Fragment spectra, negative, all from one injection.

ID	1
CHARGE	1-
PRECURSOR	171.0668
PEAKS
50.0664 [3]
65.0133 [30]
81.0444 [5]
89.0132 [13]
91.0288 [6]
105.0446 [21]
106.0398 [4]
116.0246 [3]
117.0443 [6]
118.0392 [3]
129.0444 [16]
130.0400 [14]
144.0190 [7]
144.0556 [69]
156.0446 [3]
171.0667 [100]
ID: Ion formula probably C9H7N4-. Another ion of the same compound would help confirm this. It comes off at 539 s.
Peaks:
- 171.0667: C9H7N4- (precursor)
- 144.0556: C8H6N3- (loss of HCN)
- 130.0400: C7H4N3- (loss of C2H3N)
- 129.0444: C8H5N2- (loss of CH2N2)
- 106.0398: C5H4N3- (loss of C4H3N)
- 105.0446: C6H5N2- (loss of C3H2N2)
- 91.0288: C5H3N2- (loss of C4H4N2)

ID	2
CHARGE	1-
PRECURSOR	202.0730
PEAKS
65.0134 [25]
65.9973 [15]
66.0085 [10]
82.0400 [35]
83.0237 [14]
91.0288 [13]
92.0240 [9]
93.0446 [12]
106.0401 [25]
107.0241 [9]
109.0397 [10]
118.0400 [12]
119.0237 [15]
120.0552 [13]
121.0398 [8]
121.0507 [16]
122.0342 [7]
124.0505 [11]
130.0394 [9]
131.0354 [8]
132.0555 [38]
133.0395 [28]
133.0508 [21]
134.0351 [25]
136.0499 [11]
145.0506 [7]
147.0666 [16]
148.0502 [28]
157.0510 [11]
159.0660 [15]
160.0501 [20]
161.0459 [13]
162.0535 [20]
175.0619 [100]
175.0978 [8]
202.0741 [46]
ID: Ion formula probably C9H8N5O-. It comes off at 537 s.
Peaks:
- 202.0741: C9H8N5O- (precursor)
- 175.0619: C8H7N4O- (loss of HCN)
- 162.0535: C7H6N4O-•
- 161.0459: C7H5N4O- (loss of C2H3N)
- 160.0501: C8H6N3O- (loss of CH2N2)
- 157.0510: C8H5N4- (loss of CH3NO)
- 148.0502: C7H6N3O- (loss of C2H2N2)
- 147.0666: C7H7N4- (loss of C2HNO)
- 145.0506: C7H5N4- (loss of C2H3NO)
- 134.0351: C6H4N3O- (loss of C3H4N2)
- 133.0508: C6H5N4- (loss of C3H3NO)
- 133.0395: C7H5N2O- (loss of C2H3N3)
- 124.0505: C5H6N3O- (loss of C4H2N2)
- 118.0400: C6H4N3- (loss of C3H4N2O)
- 109.0397: C5H5N2O- (loss of C4H3N3)
- 107.0241: C5H3N2O- (loss of C4H5N3)
- 106.0401: C5H4N3- (loss of C4H4N2O)
- 93.0446: C5H5N2-
- 82.0400: C3H4N3-
- 65.0134: C3HN2-

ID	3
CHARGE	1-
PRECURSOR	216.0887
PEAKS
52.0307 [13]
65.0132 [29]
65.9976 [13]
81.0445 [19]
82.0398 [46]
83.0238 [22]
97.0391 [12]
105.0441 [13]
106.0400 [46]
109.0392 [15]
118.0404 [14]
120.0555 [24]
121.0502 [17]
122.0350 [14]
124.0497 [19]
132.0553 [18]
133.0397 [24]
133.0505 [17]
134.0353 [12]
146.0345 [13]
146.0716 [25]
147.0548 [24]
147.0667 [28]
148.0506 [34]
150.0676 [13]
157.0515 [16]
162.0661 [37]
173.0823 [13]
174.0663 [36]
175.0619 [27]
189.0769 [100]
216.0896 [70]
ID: Ion formula probably C10H10N5O-. It comes off at 541 s.
Peaks:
- 216.0896: C10H10N5O- (precursor)
- 189.0769: C9H9N4O- (loss of HCN)
- 175.0619: C8H7N4O- (loss of C2H3N)
- 174.0663: C9H8N3O- (loss of CH2N2)
- 173.0823: C9H9N4- (loss of HNCO)
- 162.0661: C8H8N3O- (loss of C2H2N2)
- 157.0515: C8H5N4- (loss of C2H5NO)
- 150.0676: C7H8N3O- (loss of C3H2N2)
- 148.0506: C7H6N3O- (loss of C3H4N2)
- 147.0667: C7H7N4- (loss of C3H3NO)
- 147.0548: C6H5N5-•
- 146.0716: C8H8N3- (loss of C2H2N2O)
- 146.0345: C7H4N3O- (loss of C3H6N2)
- 134.0353: C6H4N3O- (loss of C4H6N2)
- 133.0505: C6H5N4- (loss of C4H5NO)
- 133.0397: C7H5N2O- (loss of C3H5N3)
- 122.0350: C5H4N3O- (loss of C5H6N2)
- 120.0555: C6H6N3- (loss of C4H4N2O)
- 118.0404: C6H4N3- (loss of C4H6N2O)
- 106.0400: C5H4N3-
- 82.0398: C3H4N3-
- 65.9976: C3NO-

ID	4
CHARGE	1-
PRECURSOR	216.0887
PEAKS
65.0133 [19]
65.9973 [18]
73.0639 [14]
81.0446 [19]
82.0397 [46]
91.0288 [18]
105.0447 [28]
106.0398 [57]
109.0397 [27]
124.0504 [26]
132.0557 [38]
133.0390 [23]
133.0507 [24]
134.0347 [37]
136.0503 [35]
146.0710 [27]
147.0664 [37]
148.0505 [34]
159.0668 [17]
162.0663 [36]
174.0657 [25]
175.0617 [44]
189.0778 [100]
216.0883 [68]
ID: Ion formula probably C10H10N5O-. It comes off at 529 s.
Peaks:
- 216.0883: C10H10N5O- (precursor)
- 189.0778: C9H9N4O- (loss of HCN)
- 175.0617: C8H7N4O- (loss of C2H3N)
- 174.0657: C9H8N3O- (loss of CH2N2)
- 162.0663: C8H8N3O- (loss of C2H2N2)
- 159.0668: C8H7N4- (loss of C2H3NO)
- 148.0505: C7H6N3O- (loss of C3H4N2)
- 147.0664: C7H7N4- (loss of C3H3NO)
- 146.0710: C8H8N3- (loss of C2H2N2O)
- 136.0503: C6H6N3O- (loss of C4H4N2)
- 134.0347: C6H4N3O- (loss of C4H6N2)
- 133.0507: C6H5N4- (loss of C4H5NO)
- 133.0390: C5H3N5-•
- 124.0504: C5H6N3O- (loss of C5H4N2)
- 109.0397: C5H5N2O-
- 106.0398: C5H4N3-
- 105.0447: C6H5N2-
- 81.0446: C4H5N2-
- 65.9973: C3NO-

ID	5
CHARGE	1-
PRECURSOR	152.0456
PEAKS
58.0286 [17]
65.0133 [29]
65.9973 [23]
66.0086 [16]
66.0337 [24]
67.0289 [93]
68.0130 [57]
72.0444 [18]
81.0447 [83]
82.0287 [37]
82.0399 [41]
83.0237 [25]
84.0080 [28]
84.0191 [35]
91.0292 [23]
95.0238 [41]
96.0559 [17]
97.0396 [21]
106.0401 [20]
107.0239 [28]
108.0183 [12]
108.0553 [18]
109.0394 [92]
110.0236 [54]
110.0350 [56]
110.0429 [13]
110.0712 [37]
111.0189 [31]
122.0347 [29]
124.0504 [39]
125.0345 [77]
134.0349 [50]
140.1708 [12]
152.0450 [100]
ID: Ion formula probably C6H6N3O2-. It comes off at 532 s.
Peaks:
- 152.0450: C6H6N3O2- (precursor)
- 134.0349: C6H4N3O- (loss of H2O)
- 125.0345: C5H5N2O2- (loss of HCN)
- 124.0504: C5H6N3O- (loss of CO)
- 122.0347: C5H4N3O- (loss of CH2O)
- 111.0189: C4H3N2O2- (loss of C2H3N)
- 110.0350: C4H4N3O- (loss of C2H2O)
- 110.0236: C5H4NO2- (loss of CH2N2)
- 109.0394: C5H5N2O- (loss of HNCO)
- 107.0239: C5H3N2O- (loss of CH3NO)
- 106.0401: C5H4N3- (loss of CH2O2)
- 97.0396: C4H5N2O- (loss of C2HNO)
- 96.0559: C4H6N3- (loss of C2O2)
- 95.0238: C4H3N2O- (loss of C2H3NO)
- 91.0292: C5H3N2- (loss of CH3NO2)
- 84.0080: C3H2NO2- (loss of C3H4N2)
- 82.0399: C3H4N3- (loss of C3H2O2)
- 82.0287: C4H4NO- (loss of C2H2N2O)
- 81.0447: C4H5N2- (loss of C2HNO2)
- 68.0130: C3H2NO- (loss of C3H4N2O)
- 67.0289: C3H3N2- (loss of C3H3NO2)
- 66.0337: C4H4N- (loss of C2H2N2O2)
- 65.9973: C3NO- (loss of C3H6N2O)
- 65.0133: C3HN2- (loss of C3H5NO2)

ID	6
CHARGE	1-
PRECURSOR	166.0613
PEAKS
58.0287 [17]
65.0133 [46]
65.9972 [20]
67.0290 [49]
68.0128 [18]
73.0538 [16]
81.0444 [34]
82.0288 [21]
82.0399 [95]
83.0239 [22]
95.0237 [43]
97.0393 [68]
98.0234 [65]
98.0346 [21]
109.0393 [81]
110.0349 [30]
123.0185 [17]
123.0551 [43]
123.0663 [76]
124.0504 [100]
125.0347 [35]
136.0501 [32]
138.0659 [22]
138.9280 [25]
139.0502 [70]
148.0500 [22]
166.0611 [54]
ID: Losses from the precursor: HCN to 139.0502, CH2O to 136.0501, C2H2O to 124.0504, HNCO to 123.0551. By mass alone: 125.0347 C5H5N2O2-. It comes off at 532 s.

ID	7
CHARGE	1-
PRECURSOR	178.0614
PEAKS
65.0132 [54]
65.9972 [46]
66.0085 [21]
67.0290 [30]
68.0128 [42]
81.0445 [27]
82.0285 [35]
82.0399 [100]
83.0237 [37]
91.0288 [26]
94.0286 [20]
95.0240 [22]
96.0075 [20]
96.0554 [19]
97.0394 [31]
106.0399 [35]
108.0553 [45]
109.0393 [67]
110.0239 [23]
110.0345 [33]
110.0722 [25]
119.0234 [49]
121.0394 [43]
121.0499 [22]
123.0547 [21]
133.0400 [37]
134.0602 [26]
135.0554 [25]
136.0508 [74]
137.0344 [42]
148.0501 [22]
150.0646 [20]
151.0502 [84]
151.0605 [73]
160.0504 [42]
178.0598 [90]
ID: Losses from the precursor: H2O to 160.0504, HCN to 151.0502, C2H2O to 136.0508, CH3NO to 133.0400. By mass alone: 136.0508 C6H6N3O-, 135.0554 C7H7N2O-, 134.0602 C8H8NO-, 110.0722 C5H8N3-, 110.0239 C5H4NO2-. It comes off at 541 s.

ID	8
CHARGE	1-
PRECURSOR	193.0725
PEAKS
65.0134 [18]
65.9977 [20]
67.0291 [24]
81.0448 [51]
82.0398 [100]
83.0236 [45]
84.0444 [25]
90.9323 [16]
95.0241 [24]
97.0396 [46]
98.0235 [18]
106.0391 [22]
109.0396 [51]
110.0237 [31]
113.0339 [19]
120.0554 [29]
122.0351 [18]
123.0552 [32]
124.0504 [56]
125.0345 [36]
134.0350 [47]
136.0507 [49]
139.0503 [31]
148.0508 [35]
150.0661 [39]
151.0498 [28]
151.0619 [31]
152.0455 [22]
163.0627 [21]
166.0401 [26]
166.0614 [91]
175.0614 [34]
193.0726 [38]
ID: Losses from the precursor: H2O to 175.0614, HCN to 166.0614, HNCO to 150.0661, CH3NO to 148.0508. By mass alone: 152.0455 C6H6N3O2-, 151.0619 C6H7N4O-, 148.0508 C7H6N3O-, 136.0507 C6H6N3O-, 134.0350 C6H4N3O-, 122.0351 C5H4N3O-. It comes off at 535 s.

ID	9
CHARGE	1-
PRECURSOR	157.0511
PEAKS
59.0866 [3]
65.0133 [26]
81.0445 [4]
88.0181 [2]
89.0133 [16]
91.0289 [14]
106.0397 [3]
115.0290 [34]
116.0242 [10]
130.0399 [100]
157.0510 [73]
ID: C8H5N4-; most likely C8H6N4 as [M-H]-. No structure assigned. It comes off at 534 s.
Peaks:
- 157.0510: C8H5N4- (precursor)
- 130.0399: C7H4N3- (loss of HCN)
- 91.0289: C5H3N2- (loss of C3H2N2)

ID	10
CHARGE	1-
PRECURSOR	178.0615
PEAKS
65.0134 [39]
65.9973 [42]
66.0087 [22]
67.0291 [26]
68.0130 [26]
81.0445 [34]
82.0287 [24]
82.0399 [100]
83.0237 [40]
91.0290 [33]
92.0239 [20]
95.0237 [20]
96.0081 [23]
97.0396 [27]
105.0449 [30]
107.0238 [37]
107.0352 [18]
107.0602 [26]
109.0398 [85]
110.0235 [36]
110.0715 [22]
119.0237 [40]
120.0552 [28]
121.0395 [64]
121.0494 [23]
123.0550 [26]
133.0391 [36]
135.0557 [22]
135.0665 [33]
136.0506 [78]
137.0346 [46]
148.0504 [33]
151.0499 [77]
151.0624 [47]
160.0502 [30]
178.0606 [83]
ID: Ion formula probably C8H8N3O2-. It comes off at 530 s.
Peaks:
- 178.0606: C8H8N3O2- (precursor)
- 160.0502: C8H6N3O- (loss of H2O)
- 151.0499: C7H7N2O2- (loss of HCN)
- 148.0504: C7H6N3O- (loss of CH2O)
- 137.0346: C6H5N2O2- (loss of C2H3N)
- 136.0506: C6H6N3O- (loss of C2H2O)
- 135.0557: C7H7N2O- (loss of HNCO)
- 123.0550: C6H7N2O- (loss of C2HNO)
- 110.0235: C5H4NO2- (loss of C3H4N2)
- 109.0398: C5H5N2O- (loss of C3H3NO)
- 107.0602: C6H7N2- (loss of C2HNO2)
- 107.0238: C5H3N2O- (loss of C3H5NO)
- 105.0449: C6H5N2- (loss of C2H3NO2)
- 97.0396: C4H5N2O- (loss of C4H3NO)
- 96.0081: C4H2NO2- (loss of C4H6N2)
- 91.0290: C5H3N2- (loss of C3H5NO2)
- 82.0399: C3H4N3- (loss of C5H4O2)
- 82.0287: C4H4NO- (loss of C4H4N2O)
- 81.0445: C4H5N2- (loss of C4H3NO2)
- 68.0130: C3H2NO-
- 67.0291: C3H3N2-
- 65.9973: C3NO-
- 65.0134: C3HN2-

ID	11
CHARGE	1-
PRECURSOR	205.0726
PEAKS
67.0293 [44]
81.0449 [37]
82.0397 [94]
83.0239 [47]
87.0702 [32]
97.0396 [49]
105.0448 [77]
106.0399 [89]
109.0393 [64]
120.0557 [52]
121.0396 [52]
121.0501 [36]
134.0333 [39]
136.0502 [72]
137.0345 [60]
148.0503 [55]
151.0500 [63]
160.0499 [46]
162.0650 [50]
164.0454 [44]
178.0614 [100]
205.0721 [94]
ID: Ion formula C9H9N4O2-; adduct and structure open. This scan alone may not settle the call. It comes off at 532 s.
Peaks:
- 205.0721: C9H9N4O2- (precursor)
- 178.0614: C8H8N3O2- (loss of HCN)
- 164.0454: C7H6N3O2- (loss of C2H3N)
- 151.0500: C7H7N2O2- (loss of C2H2N2)
- 148.0503: C7H6N3O- (loss of C2H3NO)
- 137.0345: C6H5N2O2- (loss of C3H4N2)
- 136.0502: C6H6N3O- (loss of C3H3NO)
- 120.0557: C6H6N3- (loss of C3H3NO2)
- 106.0399: C5H4N3- (loss of C4H5NO2)
- 105.0448: C6H5N2-
- 97.0396: C4H5N2O-
- 83.0239: C3H3N2O-
- 81.0449: C4H5N2-
- 67.0293: C3H3N2-

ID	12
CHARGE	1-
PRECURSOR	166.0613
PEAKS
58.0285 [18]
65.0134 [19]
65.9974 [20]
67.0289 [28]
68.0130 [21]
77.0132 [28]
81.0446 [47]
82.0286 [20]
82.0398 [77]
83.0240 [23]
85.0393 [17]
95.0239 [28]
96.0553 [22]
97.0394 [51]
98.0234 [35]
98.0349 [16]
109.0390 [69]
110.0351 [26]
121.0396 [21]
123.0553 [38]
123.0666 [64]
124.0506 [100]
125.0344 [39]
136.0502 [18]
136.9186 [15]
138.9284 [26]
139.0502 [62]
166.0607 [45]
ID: Losses from the precursor: HCN to 139.0502, CH2O to 136.0502, C2H2O to 124.0506, HNCO to 123.0553. It comes off at 542 s.

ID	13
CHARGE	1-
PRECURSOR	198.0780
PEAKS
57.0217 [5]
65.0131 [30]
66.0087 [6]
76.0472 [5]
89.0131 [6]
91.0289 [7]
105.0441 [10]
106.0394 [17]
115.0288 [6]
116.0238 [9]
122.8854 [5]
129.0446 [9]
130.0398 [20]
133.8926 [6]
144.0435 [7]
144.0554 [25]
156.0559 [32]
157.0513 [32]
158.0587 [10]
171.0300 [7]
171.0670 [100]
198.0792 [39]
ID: Ion formula probably C10H8N5-. It comes off at 535 s.
Peaks:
- 198.0792: C10H8N5- (precursor)
- 171.0670: C9H7N4- (loss of HCN)
- 157.0513: C8H5N4- (loss of C2H3N)
- 156.0559: C9H6N3- (loss of CH2N2)
- 144.0554: C8H6N3- (loss of C2H2N2)
- 130.0398: C7H4N3- (loss of C3H4N2)
- 129.0446: C8H5N2- (loss of C2H3N3)
- 91.0289: C5H3N2-

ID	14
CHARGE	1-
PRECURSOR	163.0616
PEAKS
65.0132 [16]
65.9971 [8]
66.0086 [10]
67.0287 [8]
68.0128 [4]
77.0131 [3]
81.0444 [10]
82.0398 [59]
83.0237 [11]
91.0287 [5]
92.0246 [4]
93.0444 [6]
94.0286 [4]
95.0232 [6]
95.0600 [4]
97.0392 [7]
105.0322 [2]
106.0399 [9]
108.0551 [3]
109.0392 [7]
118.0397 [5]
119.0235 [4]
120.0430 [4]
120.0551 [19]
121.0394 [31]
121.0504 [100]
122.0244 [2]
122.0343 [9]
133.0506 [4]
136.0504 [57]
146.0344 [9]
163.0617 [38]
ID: Losses from the precursor: HCN to 136.0504, HNCO to 120.0551. It comes off at 536 s.

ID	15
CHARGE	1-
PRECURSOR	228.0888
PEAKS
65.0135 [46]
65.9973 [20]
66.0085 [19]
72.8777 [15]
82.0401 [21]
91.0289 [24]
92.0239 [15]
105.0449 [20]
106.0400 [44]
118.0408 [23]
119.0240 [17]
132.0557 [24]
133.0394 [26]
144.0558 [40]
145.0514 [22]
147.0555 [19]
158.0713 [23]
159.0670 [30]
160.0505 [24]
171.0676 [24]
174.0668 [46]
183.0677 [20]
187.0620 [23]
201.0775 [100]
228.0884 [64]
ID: C11H10N5O-; most likely C11H11N5O as [M-H]-. No structure assigned. It comes off at 539 s.
Peaks:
- 228.0884: C11H10N5O- (precursor)
- 201.0775: C10H9N4O- (loss of HCN)
- 187.0620: C9H7N4O- (loss of C2H3N)
- 183.0677: C10H7N4- (loss of CH3NO)
- 174.0668: C9H8N3O- (loss of C2H2N2)
- 171.0676: C9H7N4- (loss of C2H3NO)
- 160.0505: C8H6N3O- (loss of C3H4N2)
- 159.0670: C8H7N4- (loss of C3H3NO)
- 158.0713: C9H8N3- (loss of C2H2N2O)
- 147.0555: C8H7N2O- (loss of C3H3N3)
- 145.0514: C7H5N4- (loss of C4H5NO)
- 144.0558: C8H6N3- (loss of C3H4N2O)
- 133.0394: C7H5N2O- (loss of C4H5N3)
- 118.0408: C6H4N3-
- 106.0400: C5H4N3-
- 105.0449: C6H5N2-
- 91.0289: C5H3N2-
- 82.0401: C3H4N3-
- 65.9973: C3NO-
- 65.0135: C3HN2-

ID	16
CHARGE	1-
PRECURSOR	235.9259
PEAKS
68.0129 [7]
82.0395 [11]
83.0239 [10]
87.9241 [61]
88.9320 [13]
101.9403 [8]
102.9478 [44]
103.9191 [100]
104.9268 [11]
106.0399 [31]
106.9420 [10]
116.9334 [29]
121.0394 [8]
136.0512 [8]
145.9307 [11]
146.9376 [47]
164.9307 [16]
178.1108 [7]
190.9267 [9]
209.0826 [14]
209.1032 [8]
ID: Reads as inorganic or metal-containing ion. It comes off at 533 s.

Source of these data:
Organism: Homo sapiens
MS platform: Thermo Q Exactive HF hybrid Orbitrap
Sample metadata: material: stool; time: mid-childhood; clinical group: no peanut allergy; method: reversed phase C18, negative mode, targeted PRM, derivatized SCFA; chromatography: Reversed phase; Acquity BEH C18 (150 x 2mm, 1.7um); treatment: control_mid-childhood
Data set: Stool short chain fatty acid (SCFA) levels in peanut allergy
